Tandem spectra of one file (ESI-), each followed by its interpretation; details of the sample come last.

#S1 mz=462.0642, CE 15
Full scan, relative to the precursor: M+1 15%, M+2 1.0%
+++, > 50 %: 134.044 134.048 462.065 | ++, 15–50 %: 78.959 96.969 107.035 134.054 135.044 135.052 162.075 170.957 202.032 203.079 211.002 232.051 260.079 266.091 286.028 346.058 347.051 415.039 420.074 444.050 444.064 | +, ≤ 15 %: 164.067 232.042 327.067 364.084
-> Tentatively N(6)-(1,2-dicarboxyethyl)-AMP, O=C(O)CC(Nc1ncnc2c1ncn2C1OC(COP(=O)(O)O)C(O)C1O)C(=O)O (C14H18N5O11P, [M-H]-). Retention time: 3.5 min.
Annotated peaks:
  78.959 = O3P-
  96.969 = H2O4P-
  107.035 = C3H7O4-
  164.067 = C4H10N3O4-
  203.079 = C6H11N4O4-
  462.065 = C14H17N5O11P- (precursor)
Chance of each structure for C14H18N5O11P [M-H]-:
  N(6)-(1,2-dicarboxyethyl)-AMP, O=C(O)CC(Nc1ncnc2c1ncn2C1OC(COP(=O)(O)O)C(O)C1O)C(=O)O 0.54
  something else 0.46

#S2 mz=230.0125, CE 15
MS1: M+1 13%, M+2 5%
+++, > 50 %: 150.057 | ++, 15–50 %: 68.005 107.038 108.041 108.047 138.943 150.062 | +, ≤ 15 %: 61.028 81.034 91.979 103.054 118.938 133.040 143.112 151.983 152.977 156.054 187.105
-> [M-H]- of C8H9NO5S; a weak lead is Paracetamol sulfate, CC(=O)Nc1ccc(OS(=O)(=O)O)cc1 or something close to it. Retention time: 3.6 min.

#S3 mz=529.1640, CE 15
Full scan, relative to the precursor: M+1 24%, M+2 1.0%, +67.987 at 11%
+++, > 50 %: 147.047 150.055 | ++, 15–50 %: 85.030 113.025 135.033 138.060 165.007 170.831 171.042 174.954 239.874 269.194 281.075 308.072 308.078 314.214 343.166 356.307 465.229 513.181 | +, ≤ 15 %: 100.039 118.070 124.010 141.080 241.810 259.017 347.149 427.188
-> No formula scored well. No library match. Retention time: 3.6 min.

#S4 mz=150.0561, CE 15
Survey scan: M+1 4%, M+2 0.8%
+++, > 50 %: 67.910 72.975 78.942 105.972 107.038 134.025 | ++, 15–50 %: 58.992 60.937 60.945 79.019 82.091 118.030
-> Tentative composition C8H8NO2-. Some main peaks are unassigned, so the spectrum may be mixed. Retention time: 3.6 min.

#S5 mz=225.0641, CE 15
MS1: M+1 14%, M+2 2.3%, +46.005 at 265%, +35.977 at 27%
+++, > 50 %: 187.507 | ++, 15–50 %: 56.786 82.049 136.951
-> Tentative composition C11H10N2NaO2-. This ion alone may not settle the call. Some main peaks are unassigned, so the spectrum may be mixed. Retention time: 3.7 min.

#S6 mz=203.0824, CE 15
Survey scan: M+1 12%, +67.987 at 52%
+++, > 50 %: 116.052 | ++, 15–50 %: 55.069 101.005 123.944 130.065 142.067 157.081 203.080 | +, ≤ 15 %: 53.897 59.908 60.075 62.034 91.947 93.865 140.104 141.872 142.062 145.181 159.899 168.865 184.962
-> Ion C11H11N2O2-, likely [M-H]- of C11H12N2O2; structure open. Retention time: 3.7 min.

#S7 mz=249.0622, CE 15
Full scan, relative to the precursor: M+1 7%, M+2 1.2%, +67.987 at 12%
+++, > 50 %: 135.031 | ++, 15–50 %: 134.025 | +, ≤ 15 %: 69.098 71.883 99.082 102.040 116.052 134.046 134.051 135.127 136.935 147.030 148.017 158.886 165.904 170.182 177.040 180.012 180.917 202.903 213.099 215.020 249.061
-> Tentative composition C10H9N4O4-. Retention time: 3.7 min.
Annotated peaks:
  134.025 = C7H4NO2-
  135.031 = C5H3N4O-
  249.061 = C10H9N4O4- (precursor)

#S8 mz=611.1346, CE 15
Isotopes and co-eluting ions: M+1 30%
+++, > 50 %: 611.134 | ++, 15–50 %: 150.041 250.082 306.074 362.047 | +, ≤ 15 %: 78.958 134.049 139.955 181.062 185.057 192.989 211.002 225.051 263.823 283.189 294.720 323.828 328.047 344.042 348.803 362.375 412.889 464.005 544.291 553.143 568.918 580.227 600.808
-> Ion C20H24N10O11P-, likely [M-H]- of C20H25N10O11P; structure open. Likely class: Purine nucleotides. Retention time: 3.8 min.
Annotated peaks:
  150.041 = C4H8NO5-
  611.134 = C20H24N10O11P- (precursor)
Chance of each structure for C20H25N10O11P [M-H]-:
  Nc1nc2c(ncn2C2OC(CO)C(O)C2OP(=O)(O)OCC2OC(n3cnc4c(N)ncnc43)C(O)C2O)c(=O)[nH]1 0.19
  Nc1nc2c(ncn2C2OC(CO)C(OP(=O)(O)OCC3OC(n4cnc5c(N)ncnc54)C(O)C3O)C2O)c(=O)[nH]1 0.14
  Nc1nc2c(ncn2C2OC(COP(=O)(O)OC3C(CO)OC(n4cnc5c(N)ncnc54)C3O)C(O)C2O)c(=O)[nH]1 0.10
  Nc1nc2c(ncn2C2OC(CO)C(O)C2OP(=O)(O)OCC2OC(c3cnn4c(N)ncnc34)C(O)C2O)c(=O)[nH]1 0.03
  something else 0.54

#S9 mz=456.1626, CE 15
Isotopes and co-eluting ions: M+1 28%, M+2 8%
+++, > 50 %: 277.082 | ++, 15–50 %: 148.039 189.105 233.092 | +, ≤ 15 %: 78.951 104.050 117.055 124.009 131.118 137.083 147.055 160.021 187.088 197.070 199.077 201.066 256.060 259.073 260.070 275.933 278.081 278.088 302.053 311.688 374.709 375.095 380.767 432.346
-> Likely 5,10-Methylenetetrahydrofolate, Nc1nc2c(c(=O)[nH]1)N1CN(c3ccc(C(=O)NC(CCC(=O)O)C(=O)O)cc3)CC1CN2 (C20H23N7O6, [M-H]-). Retention time: 3.8 min.
Annotated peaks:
  104.050 = C7H6N-
  131.118 = C6H15N2O-
  187.088 = C11H11N2O-
  199.077 = C13H11O2-
  233.092 = C12H13N2O3-
  278.088 = C11H12N5O4-
  302.053 = C12H8N5O5-
Chance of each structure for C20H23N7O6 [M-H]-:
  5,10-Methylenetetrahydrofolate, Nc1nc2c(c(=O)[nH]1)N1CN(c3ccc(C(=O)NC(CCC(=O)O)C(=O)O)cc3)CC1CN2 0.83
  something else 0.17

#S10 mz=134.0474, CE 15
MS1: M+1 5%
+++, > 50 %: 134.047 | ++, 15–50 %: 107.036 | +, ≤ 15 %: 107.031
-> Ion C5H4N5-, likely [M-H]- of C5H5N5; structure open. Retention time: 3.9 min.
Annotated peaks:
  107.036 = C4H3N4- (HCN lost)
  134.047 = C5H4N5- (precursor)
Chance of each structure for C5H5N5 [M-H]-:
  Adenine, Nc1nc[nH]c2ncnc1-2 0.23
  3H-imidazo[4,5-b]pyrazin-5-amine, Nc1cnc2nc[nH]c2n1 0.06
  2-Aminopurine, Nc1ncc2[nH]cnc2n1 0.04
  something else 0.67

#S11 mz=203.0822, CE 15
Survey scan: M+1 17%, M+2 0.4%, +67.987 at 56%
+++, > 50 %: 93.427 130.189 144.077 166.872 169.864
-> Ion formula C11H11N2O2-; adduct and structure open. This scan alone may not settle the call. Some main peaks are unassigned, so the spectrum may be mixed. Retention time: 4.0 min.

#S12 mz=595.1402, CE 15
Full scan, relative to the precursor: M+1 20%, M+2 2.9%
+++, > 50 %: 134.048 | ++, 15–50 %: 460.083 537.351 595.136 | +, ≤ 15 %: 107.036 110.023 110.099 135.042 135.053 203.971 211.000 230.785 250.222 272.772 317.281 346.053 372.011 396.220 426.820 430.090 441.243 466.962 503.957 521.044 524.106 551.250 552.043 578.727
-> Tentative composition C20H24N10O10P-. Retention time: 4.0 min.
Annotated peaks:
  110.099 = C7H12N-
  134.048 = C5H4N5-
  203.971 = C5H3NO6P-
  524.106 = C17H19N9O9P- (C3H5NO lost)
  595.136 = C20H24N10O10P- (precursor)
Chance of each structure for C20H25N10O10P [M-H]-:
  Nc1ncnc2c1ncn2C1OC(COP(=O)(O)OC2C(CO)OC(n3cnc4c(N)ncnc43)C2O)C(O)C1O 0.20
  Nc1ncnc2c1ncn2C1OC(COP(=O)(O)OC2C(O)C(CO)OC2n2cnc3c(N)ncnc32)C(O)C1O 0.10
  Nc1ncnc2c1ncn2C1OC(COP(=O)(O)OCC2OC(n3cnc4c(N)ncnc43)C(O)C2O)C(O)C1O 0.08
  Nc1ncnc2c1ncn2C1OC(CO)C(OP(=O)(O)OC2C(CO)OC(n3cnc4c(N)ncnc43)C2O)C1O 0.07
  something else 0.55

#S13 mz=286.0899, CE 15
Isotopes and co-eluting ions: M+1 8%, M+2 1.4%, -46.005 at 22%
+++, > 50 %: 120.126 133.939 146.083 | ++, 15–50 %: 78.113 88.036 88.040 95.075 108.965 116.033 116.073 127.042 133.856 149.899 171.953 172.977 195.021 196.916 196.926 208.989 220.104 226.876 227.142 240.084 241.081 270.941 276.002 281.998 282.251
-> Ion formula C10H17NNaO7-; adduct and structure open. This ion alone may not settle the call. Some main peaks are unassigned, so the spectrum may be mixed. Retention time: 4.0 min.

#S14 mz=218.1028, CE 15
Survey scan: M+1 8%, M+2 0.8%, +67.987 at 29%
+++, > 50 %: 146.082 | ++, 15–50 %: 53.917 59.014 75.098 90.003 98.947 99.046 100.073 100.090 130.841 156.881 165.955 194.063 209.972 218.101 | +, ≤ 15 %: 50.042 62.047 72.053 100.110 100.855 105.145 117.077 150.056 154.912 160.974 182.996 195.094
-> Ion C9H16NO5-, likely [M-H]- of C9H17NO5; structure open. Some main peaks are unassigned, so the spectrum may be mixed. Retention time: 4.0 min.

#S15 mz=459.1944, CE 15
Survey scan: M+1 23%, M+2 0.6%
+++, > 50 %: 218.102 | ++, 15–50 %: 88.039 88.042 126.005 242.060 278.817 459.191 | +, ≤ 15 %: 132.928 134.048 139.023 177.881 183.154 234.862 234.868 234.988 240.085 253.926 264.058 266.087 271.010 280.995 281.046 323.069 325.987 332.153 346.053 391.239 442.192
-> No formula scored well. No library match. Retention time: 4.0 min.

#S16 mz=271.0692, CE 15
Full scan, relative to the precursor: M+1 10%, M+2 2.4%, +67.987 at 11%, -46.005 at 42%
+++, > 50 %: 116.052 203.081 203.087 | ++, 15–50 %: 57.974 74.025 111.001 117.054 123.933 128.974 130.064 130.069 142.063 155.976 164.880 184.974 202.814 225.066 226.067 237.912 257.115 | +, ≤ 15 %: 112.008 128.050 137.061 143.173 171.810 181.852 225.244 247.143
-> Mass differences fit CH2O2 to 225.066. No formula scored well. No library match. Retention time: 4.0 min.

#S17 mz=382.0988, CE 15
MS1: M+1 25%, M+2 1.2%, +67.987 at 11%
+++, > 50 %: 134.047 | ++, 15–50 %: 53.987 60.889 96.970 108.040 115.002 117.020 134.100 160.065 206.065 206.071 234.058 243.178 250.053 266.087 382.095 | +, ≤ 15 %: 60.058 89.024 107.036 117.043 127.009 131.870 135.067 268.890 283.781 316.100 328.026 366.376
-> Tentative composition C14H16N5O8-. Retention time: 4.2 min.

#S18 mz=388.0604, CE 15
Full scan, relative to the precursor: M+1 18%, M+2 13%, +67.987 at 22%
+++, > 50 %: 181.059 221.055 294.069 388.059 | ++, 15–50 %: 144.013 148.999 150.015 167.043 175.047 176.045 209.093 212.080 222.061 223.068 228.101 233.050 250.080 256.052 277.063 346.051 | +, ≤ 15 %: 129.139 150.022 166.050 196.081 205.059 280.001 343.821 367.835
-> Mass differences fit C2H2O to 346.051. No formula scored well. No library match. Retention time: 4.2 min.

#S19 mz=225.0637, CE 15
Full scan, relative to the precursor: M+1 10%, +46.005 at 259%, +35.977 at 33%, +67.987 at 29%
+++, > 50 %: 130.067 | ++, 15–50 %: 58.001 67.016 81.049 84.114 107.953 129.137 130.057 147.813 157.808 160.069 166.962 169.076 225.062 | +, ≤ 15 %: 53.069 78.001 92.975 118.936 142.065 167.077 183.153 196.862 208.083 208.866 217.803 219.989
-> Ion formula C11H10N2NaO2-; adduct and structure open. This ion alone may not settle the call. Some main peaks are unassigned, so the spectrum may be mixed. Retention time: 4.3 min.

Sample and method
Acquired on: Waters SYNAPT G2-S
